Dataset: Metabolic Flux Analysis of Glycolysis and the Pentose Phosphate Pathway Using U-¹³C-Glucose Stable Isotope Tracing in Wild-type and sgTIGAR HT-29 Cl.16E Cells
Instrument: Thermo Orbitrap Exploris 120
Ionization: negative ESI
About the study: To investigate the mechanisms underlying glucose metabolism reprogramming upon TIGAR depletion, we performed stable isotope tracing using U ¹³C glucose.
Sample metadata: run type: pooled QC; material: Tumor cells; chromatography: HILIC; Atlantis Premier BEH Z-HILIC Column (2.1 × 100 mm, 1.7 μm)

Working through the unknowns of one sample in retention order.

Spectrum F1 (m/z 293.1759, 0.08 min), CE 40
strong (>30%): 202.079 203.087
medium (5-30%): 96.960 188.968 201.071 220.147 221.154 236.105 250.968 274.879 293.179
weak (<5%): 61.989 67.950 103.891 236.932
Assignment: Ion formula probably C17H25O4-. Some main peaks are unassigned, so the spectrum may be mixed.

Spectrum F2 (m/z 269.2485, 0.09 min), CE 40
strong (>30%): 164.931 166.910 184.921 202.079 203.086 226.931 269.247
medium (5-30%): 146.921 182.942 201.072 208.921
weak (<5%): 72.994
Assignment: Ion formula probably C17H33O2-. Some main peaks are unassigned, so the spectrum may be mixed. The spectrum may be mixed.

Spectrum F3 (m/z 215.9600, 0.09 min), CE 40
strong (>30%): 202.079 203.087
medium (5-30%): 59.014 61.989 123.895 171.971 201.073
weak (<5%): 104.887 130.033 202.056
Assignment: Neutral losses: CO2 to 171.971.
